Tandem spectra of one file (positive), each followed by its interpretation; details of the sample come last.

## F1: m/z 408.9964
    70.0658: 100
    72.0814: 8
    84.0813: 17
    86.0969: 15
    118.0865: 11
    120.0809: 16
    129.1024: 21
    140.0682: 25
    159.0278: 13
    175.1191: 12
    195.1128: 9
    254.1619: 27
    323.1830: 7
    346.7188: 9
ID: Fragments with one fitting formula: 129.1024 C6H13N2O+, 120.0809 C8H10N+, 86.0969 C5H12N+, 84.0813 C5H10N+, 70.0658 C4H8N+. Often a marker: 120.0809 (phenylalanine immonium), 86.0969 (leucine or isoleucine immonium), 84.0813 (lysine or pipecolate immonium); isomers are possible. Elutes at 0.8 min.

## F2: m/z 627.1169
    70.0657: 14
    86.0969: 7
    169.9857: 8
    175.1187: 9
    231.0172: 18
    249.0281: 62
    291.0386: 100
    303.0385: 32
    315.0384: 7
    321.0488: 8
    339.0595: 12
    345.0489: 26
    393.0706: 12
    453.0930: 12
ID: Fragments with one fitting formula: 86.0969 C5H12N+, 70.0657 C4H8N+. Elutes at 0.9 min.

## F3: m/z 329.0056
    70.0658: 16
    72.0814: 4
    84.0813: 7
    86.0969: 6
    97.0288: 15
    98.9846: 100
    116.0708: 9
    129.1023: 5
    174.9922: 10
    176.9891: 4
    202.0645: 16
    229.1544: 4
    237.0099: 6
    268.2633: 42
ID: Fragments with one fitting formula: 116.0708 C5H10NO2+, 97.0288 C5H5O2+, 86.0969 C5H12N+, 84.0813 C5H10N+, 70.0658 C4H8N+. Often a marker: 70.0658 (proline immonium); isomers are possible. Elutes at 0.9 min.

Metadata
Organism: Bathymodiolus azoricus
MS platform: Q Exactive
Preparation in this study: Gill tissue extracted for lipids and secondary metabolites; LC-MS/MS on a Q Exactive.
This injection: material: gill tissue
Dataset: Bathymodiolus comp
Repository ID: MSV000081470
